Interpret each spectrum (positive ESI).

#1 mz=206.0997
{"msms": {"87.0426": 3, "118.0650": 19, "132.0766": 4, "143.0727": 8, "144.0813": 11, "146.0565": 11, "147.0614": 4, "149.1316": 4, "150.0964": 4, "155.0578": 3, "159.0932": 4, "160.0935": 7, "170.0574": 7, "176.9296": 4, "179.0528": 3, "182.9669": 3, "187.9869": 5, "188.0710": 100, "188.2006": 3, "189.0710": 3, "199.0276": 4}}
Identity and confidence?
Tentative composition C11H13N2O2+. What was isolated is the M+1 isotope of that ion. It comes off at 1.6 min.

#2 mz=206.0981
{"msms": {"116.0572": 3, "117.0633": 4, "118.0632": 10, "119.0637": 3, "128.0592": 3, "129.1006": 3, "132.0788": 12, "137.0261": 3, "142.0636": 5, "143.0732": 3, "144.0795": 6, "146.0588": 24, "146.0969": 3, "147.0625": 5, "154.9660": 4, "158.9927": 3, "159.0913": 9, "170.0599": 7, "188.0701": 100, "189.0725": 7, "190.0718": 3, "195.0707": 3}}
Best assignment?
Low-mass fragments fit 144.0795 C10H10N+. It comes off at 1.6 min.

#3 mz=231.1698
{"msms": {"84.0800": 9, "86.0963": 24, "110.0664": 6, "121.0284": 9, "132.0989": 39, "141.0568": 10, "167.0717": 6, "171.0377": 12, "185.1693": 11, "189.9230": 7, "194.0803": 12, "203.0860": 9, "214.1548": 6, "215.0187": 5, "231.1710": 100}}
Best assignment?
Low-mass fragments fit 86.0963 C5H12N+, 84.0800 C5H10N+. It comes off at 1.8 min.

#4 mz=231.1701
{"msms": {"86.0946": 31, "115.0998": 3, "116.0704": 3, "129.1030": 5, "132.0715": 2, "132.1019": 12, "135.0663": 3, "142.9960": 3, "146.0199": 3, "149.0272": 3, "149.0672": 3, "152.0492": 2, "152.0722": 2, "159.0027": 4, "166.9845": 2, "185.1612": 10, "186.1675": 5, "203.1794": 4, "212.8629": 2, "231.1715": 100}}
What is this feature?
Low-mass fragments fit 132.1019 C6H14NO2+, 116.0704 C5H10NO2+. It comes off at 1.8 min.

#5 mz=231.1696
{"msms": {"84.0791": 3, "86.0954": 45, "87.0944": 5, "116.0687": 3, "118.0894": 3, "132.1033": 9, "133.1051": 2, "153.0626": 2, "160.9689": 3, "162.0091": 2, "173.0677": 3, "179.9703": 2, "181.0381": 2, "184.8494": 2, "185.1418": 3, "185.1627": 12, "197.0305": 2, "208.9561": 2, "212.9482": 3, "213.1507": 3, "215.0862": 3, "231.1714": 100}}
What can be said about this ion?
Tentative formulas, best first: C11H23N2O3+, score 0.09. Neutral losses: CH2O2 to 185.1627. Low-mass fragments fit 86.0954 C5H12N+. It comes off at 1.8 min.

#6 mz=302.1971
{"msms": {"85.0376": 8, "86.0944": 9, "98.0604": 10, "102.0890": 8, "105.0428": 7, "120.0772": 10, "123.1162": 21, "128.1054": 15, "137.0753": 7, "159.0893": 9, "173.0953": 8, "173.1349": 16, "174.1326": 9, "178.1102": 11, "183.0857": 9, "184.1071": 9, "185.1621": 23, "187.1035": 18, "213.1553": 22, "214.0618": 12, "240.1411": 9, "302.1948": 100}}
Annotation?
Tentative composition C15H28NO5+. This scan alone may not settle the call. It comes off at 1.8 min.

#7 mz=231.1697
{"msms": {"84.0808": 2, "86.0958": [64, "C5H12N+"], "87.1009": 5, "116.0709": 3, "117.0726": 10, "118.0853": 2, "129.0549": 2, "129.9582": 2, "130.0616": 2, "132.1027": 14, "137.0560": 2, "142.0415": 3, "153.0508": 2, "161.0471": 2, "185.1660": 13, "196.0553": 2, "200.0600": 2, "209.9494": 2, "213.1607": 6, "214.0935": 3, "216.0129": 3, "231.1702": [100, "C11H23N2O3+ precursor"]}}
Identity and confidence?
C11H23N2O3+; most likely C11H22N2O3 as [M+H]+. No structure assigned. This scan alone may not settle the call. It comes off at 1.8 min.
Structure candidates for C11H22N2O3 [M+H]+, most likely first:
0.07 Valylleucine, CC(C)CC(NC(=O)C(N)C(C)C)C(=O)O
0.06 ValylIsoleucine, CCC(C)C(NC(=O)C(N)C(C)C)C(=O)O
0.05 Leucylvaline, CC(C)CC(N)C(=O)NC(C(=O)O)C(C)C
0.03 CCCCNCC(=O)NC(C(=O)O)C(C)C
0.03 2-(5-aminopentanoylamino)-4-methylpentanoic acid, CC(C)CC(NC(=O)CCCCN)C(=O)O
0.76 not listed

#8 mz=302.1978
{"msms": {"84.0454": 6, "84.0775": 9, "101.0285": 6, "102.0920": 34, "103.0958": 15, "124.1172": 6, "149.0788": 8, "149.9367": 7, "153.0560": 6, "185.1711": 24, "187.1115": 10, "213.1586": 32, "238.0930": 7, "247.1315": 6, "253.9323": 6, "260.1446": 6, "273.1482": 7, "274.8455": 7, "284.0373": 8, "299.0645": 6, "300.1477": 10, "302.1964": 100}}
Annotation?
No annotation. It comes off at 1.8 min.

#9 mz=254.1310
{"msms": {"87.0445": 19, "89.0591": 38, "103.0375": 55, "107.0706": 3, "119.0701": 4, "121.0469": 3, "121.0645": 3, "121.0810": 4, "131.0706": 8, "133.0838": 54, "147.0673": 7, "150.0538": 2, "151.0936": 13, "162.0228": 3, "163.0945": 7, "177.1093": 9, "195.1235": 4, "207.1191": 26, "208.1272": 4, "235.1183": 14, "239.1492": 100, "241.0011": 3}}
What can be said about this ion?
Unknown. It comes off at 2.0 min.

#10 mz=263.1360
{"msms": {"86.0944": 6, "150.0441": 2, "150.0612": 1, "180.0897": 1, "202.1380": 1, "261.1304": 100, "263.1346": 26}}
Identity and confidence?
Tentative composition C12H20N2NaO3+. Another ion of the same compound would help confirm this. It comes off at 2.0 min.

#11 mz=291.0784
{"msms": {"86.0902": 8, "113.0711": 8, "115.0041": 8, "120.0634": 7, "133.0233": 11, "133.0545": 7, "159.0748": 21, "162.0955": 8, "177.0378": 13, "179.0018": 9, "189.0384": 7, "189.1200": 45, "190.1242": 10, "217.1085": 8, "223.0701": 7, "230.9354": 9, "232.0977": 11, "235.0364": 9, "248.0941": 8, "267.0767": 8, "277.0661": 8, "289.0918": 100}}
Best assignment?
Low-mass fragments fit 159.0748 C6H11N2O3+, 113.0711 C5H9N2O+. It comes off at 2.0 min.

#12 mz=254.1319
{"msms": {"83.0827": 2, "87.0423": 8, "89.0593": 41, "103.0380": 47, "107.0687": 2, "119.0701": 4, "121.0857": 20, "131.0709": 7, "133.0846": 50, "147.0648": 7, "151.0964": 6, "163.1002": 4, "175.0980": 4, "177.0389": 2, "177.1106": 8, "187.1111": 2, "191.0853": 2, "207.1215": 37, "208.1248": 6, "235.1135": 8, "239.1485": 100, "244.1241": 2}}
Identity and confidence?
Low-mass fragments fit 103.0380 C4H7O3+. It comes off at 2.0 min.

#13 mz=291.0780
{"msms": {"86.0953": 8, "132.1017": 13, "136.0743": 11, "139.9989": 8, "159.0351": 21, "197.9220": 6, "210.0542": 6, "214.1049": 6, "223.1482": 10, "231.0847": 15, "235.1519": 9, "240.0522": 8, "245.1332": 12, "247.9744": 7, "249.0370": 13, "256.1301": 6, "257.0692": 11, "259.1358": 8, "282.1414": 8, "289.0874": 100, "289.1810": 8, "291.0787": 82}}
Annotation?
Neutral losses: C5H8O4 to 159.0351. Low-mass fragments fit 86.0953 C5H12N+. It comes off at 2.0 min.

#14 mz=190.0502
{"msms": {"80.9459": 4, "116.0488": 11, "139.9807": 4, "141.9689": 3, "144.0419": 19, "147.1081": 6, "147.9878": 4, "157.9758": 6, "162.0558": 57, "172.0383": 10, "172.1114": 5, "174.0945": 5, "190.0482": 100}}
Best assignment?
The ion is C10H8NO3+. This scan alone may not settle the call. It comes off at 2.0 min.

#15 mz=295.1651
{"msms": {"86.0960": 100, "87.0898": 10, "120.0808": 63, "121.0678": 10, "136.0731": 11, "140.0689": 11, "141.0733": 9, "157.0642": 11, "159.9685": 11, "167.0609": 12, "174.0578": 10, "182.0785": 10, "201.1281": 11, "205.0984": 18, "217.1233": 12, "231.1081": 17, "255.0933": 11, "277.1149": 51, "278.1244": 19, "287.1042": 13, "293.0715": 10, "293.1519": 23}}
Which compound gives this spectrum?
Low-mass fragments fit 120.0808 C8H10N+, 86.0960 C5H12N+. It comes off at 2.0 min.

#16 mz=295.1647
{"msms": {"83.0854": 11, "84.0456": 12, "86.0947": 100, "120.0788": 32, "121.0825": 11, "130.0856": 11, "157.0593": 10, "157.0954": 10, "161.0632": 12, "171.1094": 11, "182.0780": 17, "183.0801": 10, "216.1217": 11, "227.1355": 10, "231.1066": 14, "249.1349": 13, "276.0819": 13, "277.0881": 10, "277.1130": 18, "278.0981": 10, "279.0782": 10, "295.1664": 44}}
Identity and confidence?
C15H23N2O4+; most likely C15H22N2O4 as [M+H]+. No structure assigned. Much of the strong signal is not assigned to this ion. It comes off at 2.1 min.

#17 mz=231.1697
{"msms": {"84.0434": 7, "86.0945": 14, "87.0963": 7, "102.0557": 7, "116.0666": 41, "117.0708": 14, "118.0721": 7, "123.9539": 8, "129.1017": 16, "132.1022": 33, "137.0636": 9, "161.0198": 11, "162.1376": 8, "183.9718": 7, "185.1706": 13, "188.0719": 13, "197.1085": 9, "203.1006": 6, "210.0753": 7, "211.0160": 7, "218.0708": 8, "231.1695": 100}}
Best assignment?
Tentative composition C11H23N2O3+. It comes off at 2.1 min.

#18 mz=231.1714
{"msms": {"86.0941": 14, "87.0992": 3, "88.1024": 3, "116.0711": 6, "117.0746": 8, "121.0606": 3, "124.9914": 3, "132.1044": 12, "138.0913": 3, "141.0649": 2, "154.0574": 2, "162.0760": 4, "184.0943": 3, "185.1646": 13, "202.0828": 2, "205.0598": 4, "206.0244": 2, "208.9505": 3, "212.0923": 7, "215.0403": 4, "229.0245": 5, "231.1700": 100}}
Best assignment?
Neutral losses: CH2O2 to 185.1646. It comes off at 2.1 min.

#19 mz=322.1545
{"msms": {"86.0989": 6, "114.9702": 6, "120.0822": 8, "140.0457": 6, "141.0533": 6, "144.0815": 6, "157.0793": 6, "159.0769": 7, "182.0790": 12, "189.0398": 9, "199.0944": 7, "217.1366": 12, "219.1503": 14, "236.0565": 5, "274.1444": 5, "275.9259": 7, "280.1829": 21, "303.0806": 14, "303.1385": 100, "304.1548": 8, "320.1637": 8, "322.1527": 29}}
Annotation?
Tentative composition C19H20N3O2+. This scan alone may not settle the call. It comes off at 2.1 min.

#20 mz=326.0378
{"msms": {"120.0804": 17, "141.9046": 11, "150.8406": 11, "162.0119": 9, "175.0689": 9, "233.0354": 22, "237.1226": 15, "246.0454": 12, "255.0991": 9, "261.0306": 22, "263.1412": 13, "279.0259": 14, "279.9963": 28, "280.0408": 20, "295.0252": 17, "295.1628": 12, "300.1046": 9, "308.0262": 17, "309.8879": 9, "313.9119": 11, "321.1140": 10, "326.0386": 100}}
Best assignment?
Neutral losses: H2O to 308.0262, C2H6O to 279.9963. Low-mass fragments fit 120.0804 C8H10N+. It comes off at 2.2 min.

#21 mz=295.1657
{"msms": {"84.0444": [7, "C4H6NO+"], "86.0935": 26, "107.0456": 6, "119.0487": [12, "C8H7O+"], "121.0694": 6, "136.0742": [100, "C8H10NO+"], "141.1023": [6, "C7H13N2O+"], "157.0682": 6, "165.0552": 9, "166.0809": 8, "171.0627": 6, "178.0954": 7, "182.0795": [9, "C9H12NO3+"], "217.2756": 7, "232.1048": 6, "250.1123": 11, "255.1065": 7, "265.1454": 7, "269.0690": 10, "277.1574": 6, "293.1029": 6, "295.1644": [37, "C15H23N2O4+ precursor"]}}
What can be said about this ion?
C15H23N2O4+; most likely C15H22N2O4 as [M+H]+. No structure assigned. Likely class: Carboxylic acids and derivatives. It comes off at 2.2 min.

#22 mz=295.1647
{"msms": {"84.0807": [10, "C5H10N+"], "86.0968": [19, "C5H12N+"], "91.0535": [7, "C7H7+"], "101.0704": [11, "C4H9N2O+"], "103.0376": [6, "C4H7O3+"], "120.0761": 8, "136.0740": [100, "C8H10NO+"], "142.9993": 4, "143.1120": 4, "163.1148": 4, "166.0946": 5, "172.9713": 4, "185.1618": 5, "201.1258": [6, "C14H17O+ (loss of CH6N2O3)"], "215.1102": 4, "235.1008": 4, "249.0517": 5, "249.1645": 7, "251.1683": 4, "278.1228": 4, "290.0576": 5, "295.1620": [16, "C15H23N2O4+ precursor"]}}
Which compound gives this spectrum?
[M+H]+ of C15H22N2O4; a weak lead is H-Tyr-Ile-OH, CCC(C)C(NC(=O)C(N)Cc1ccc(O)cc1)C(=O)O or something close to it. It comes off at 2.2 min.
Structure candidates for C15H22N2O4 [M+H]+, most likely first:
0.15 H-Tyr-Leu-OH, CC(C)CC(NC(=O)C(N)Cc1ccc(O)cc1)C(=O)O
0.07 H-Tyr-Ile-OH, CCC(C)C(NC(=O)C(N)Cc1ccc(O)cc1)C(=O)O
0.03 H-Leu-Tyr-OH, CC(C)CC(N)C(=O)NC(Cc1ccc(O)cc1)C(=O)O
0.75 not listed

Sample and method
Organism: Homo sapiens
Acquired on: maXis impact HD
Study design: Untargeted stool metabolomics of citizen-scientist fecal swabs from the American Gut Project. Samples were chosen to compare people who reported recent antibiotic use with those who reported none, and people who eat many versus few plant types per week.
Material: stool (fecal swab)
Extract: 90% ethanol-water
Method: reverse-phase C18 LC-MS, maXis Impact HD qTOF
Dataset: American Gut Phase 1 - Metabolomics
Repository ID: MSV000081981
